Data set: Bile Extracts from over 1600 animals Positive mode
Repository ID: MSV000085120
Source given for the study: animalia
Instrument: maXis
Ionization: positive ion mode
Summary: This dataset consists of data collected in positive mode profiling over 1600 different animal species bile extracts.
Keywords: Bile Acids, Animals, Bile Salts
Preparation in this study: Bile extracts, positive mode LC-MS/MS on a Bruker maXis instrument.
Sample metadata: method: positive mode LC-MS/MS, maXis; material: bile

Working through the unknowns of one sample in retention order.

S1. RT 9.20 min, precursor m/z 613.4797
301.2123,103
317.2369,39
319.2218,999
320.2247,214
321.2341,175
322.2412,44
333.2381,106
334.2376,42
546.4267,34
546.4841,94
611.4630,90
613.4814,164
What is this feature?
Ion formula probably C39H65O5+. This scan alone may not settle the call. Much of the strong signal is not assigned to this ion.

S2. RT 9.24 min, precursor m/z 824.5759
146.9803,325
184.0712,999
185.0775,72
261.2198,56
341.3036,57 (C21H41O3+)
601.5061,50
639.4592,53 (C33H68O9P+)
639.4892,63 (C41H68O3P+)
641.5082,945
642.4377,54
642.5126,390
643.5062,76
763.4873,82
765.3991,109
765.5000,630 (C41H75NaO9P+ (loss of C3H9N))
766.4905,317
767.4970,73
824.5786,432 (C44H84NNaO9P+ precursor)
Annotation?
Ion formula probably C44H84NNaO9P+.

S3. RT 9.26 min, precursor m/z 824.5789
146.9805,182 (C2H5NaO4P+)
184.0727,999
185.0757,94
601.5073,32
639.4815,50
641.5089,725
642.5095,274
643.5060,50
765.3300,33
765.5058,454 (C41H75NaO9P+ (loss of C3H9N))
766.5127,167
767.5102,44
808.5649,41
824.5718,250 (C44H84NNaO9P+ precursor)
What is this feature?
Ion formula probably C44H84NNaO9P+.

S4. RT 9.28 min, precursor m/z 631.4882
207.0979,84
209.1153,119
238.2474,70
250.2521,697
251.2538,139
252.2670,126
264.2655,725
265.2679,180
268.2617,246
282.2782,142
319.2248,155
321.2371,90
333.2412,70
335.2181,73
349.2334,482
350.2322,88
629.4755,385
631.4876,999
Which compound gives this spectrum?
The ion is C37H68NaO6+. This scan alone may not settle the call.

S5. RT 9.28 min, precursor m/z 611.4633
225.1106,43
250.2469,34
317.2074,999 (C18H30NaO3+)
318.2107,225
319.2208,125
321.2344,34
331.2287,47 (C21H31O3+)
333.2400,54
609.4574,67
611.4574,84 (C37H64NaO5+ precursor)
Identity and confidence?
Ion C37H64NaO5+, likely [M+Na]+ of C37H64O5; structure open. This scan alone may not settle the call.

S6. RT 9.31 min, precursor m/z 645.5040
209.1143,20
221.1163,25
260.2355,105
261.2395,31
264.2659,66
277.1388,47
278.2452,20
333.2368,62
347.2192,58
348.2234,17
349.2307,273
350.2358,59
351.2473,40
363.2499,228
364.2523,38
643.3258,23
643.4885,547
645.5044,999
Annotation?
Ion formula probably C38H70NaO6+. This scan alone may not settle the call.

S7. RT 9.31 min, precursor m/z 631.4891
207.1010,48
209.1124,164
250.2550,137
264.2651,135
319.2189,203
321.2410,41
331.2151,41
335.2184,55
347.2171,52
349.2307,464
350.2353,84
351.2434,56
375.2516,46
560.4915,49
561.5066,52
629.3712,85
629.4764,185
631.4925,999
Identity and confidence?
The ion is C37H68NaO6+. This scan alone may not settle the call.

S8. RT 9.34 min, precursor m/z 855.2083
223.0642,13
299.0655,15 (C18H12NaO3+)
300.0629,8
301.0497,8
355.0678,19 (C15H15O10+)
356.0692,15
357.0675,12
359.0277,17 (C6H15O17+)
360.0294,9
361.0277,10
372.1024,8
373.0837,9
431.0803,11
666.4995,8
669.5374,12
725.4816,9
726.5470,14
855.2090,999 (C42H40NaO18+ precursor)
Which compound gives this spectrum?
Ion formula probably C42H40NaO18+. This scan alone may not settle the call.

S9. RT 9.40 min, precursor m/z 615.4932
303.2272,69 (C18H32NaO2+)
317.2409,67
319.2208,68
321.2373,999 (C18H34NaO3+)
322.2386,161
323.2407,37
331.2118,37
332.2195,37
333.1990,30
333.2362,45
335.2544,30
560.4941,102
612.4576,56
613.4802,104
615.4843,147
Annotation?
Ion C37H68NaO5+, likely [M+Na]+ of C37H68O5; structure open. Likely class: Fatty Acyls.
Structure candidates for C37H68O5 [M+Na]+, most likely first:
- CCCCCCC(O)CC=CCCCCCCCC(=O)OC(CC=CCCCCCCCC(=O)OC)CCCCCC (0.28)
- 17,18,19-trihydroxyheptatriaconta-7,28-diene-16,20-dione, CCCCCCC=CCCCCCCCC(=O)C(O)C(O)C(O)C(=O)CCCCCCCC=CCCCCCCCC (0.04)
- not listed (0.68)

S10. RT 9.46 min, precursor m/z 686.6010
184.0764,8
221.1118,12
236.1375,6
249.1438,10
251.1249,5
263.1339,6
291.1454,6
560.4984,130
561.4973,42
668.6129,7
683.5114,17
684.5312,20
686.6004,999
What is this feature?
Likely inorganic or metal-containing ion. This scan alone may not settle the call.

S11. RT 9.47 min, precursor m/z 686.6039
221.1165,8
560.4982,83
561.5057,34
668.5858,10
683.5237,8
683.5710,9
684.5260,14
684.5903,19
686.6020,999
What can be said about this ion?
Likely inorganic or metal-containing ion. This scan alone may not settle the call.

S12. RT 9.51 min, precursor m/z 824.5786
146.9819,325 (C2H5NaO4P+)
184.0728,264
216.8838,103
216.9243,385
218.9236,159
560.4988,115
561.4869,105
639.4859,195
641.3995,97
641.5122,999
642.5203,548
643.5154,147
686.6037,615 (C42H81NNaO4+)
687.6005,247
765.5066,609 (C41H75NaO9P+ (loss of C3H9N))
766.4780,153
766.5170,221
824.5829,303 (C44H84NNaO9P+ precursor)
What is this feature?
Ion C44H84NNaO9P+, likely [M+Na]+ of C44H84NO9P; structure open.

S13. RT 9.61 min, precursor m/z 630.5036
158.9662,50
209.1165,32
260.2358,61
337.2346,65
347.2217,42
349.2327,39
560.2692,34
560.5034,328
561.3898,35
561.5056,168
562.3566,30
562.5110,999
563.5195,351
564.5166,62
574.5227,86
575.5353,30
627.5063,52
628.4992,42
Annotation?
Likely inorganic or metal-containing ion.

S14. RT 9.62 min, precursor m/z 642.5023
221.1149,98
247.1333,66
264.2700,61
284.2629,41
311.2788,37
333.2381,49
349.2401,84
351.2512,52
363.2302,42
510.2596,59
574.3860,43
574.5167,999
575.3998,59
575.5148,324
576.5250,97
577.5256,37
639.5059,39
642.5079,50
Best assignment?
Likely inorganic or metal-containing ion. This scan alone may not settle the call.

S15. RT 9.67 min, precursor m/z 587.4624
158.9540,41
201.9627,39
209.1155,57
216.9130,51
225.1034,43
231.1338,39
322.2306,37
331.2226,999 (C19H32NaO3+)
332.2200,120
453.2365,41
453.2633,77
487.3798,52 (C29H52NaO4+)
511.3902,51
529.3831,45 (C31H54NaO5+ (loss of C4H10))
584.5863,53
585.4479,814
585.5724,53
587.4610,861 (C35H64NaO5+ precursor)
Identity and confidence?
Ion C35H64NaO5+, likely [M+Na]+ of C35H64O5; structure open.

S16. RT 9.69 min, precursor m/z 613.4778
135.0045,69 (C5H4NaO3+)
158.9659,61
161.1199,51
200.9520,55
209.1183,84 (C12H17O3+)
226.9545,48
270.9808,55
283.2584,56
321.2010,69 (C17H30NaO4+)
321.2318,88
331.2216,839 (C19H32NaO3+)
332.2244,211
333.2328,123
334.2394,73
355.2238,263 (C21H32NaO3+)
544.2737,53
611.4578,469
613.4775,999 (C37H66NaO5+ precursor)
Identity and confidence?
Ion formula probably C37H66NaO5+. This scan alone may not settle the call.

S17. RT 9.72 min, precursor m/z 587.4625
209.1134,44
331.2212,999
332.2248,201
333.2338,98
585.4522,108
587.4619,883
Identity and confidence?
Ion formula probably C35H64NaO5+. This scan alone may not settle the call.

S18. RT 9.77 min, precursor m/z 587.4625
209.1138,53 (C10H18NaO3+)
210.1179,41
219.0607,121
220.0633,38
226.9554,41
305.2028,41
331.2218,795 (C19H32NaO3+)
332.2206,234
333.2378,999 (C19H34NaO3+)
334.2321,82
453.2267,76
453.2553,62
488.3726,41
584.4573,42
584.5030,38
585.4459,105
585.5011,59
587.4608,724 (C35H64NaO5+ precursor)
What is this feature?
Ion C35H64NaO5+, likely [M+Na]+ of C35H64O5; structure open. This scan alone may not settle the call.

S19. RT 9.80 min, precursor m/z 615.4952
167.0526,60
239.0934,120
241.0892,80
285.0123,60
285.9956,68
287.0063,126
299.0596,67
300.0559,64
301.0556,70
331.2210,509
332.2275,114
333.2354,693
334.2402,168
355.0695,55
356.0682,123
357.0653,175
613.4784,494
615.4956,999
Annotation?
Ion formula probably C39H67O5+. This scan alone may not settle the call.

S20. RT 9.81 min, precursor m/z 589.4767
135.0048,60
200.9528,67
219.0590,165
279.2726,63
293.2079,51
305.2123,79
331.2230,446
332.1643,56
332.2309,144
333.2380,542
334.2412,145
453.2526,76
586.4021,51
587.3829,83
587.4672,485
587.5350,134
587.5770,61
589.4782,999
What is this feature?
The ion is C35H66NaO5+. This scan alone may not settle the call.

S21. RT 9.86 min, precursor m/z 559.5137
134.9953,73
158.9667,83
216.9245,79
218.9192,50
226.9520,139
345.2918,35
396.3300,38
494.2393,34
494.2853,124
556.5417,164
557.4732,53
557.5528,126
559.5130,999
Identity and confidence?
Likely inorganic or metal-containing ion. This scan alone may not settle the call.

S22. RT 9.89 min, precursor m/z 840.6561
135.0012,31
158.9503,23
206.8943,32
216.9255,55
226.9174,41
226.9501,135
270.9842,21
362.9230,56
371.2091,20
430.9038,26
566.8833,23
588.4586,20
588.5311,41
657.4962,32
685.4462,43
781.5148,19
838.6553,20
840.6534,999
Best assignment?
Ion formula probably C48H90NO10+. This scan alone may not settle the call.

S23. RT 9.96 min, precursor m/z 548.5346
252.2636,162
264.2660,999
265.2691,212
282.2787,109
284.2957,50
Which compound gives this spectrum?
Ion formula probably C36H70NO2+. This ion alone may not settle the call.

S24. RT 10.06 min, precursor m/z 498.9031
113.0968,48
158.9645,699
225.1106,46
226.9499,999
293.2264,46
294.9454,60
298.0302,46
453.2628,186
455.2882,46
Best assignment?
Likely inorganic or metal-containing ion.

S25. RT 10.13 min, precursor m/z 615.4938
105.0732,57
158.9672,65
209.1227,80
216.9238,53
226.9516,57
264.2668,65
303.2230,56
321.2298,76
331.2216,999 (C19H32NaO3+)
332.2249,165
333.1951,61
333.2233,60
343.2230,55 (C20H32NaO3+)
355.0628,59
546.5061,99
613.4801,113
613.5232,73
615.4971,831 (C37H68NaO5+ precursor)
Which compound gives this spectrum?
Ion formula probably C37H68NaO5+.
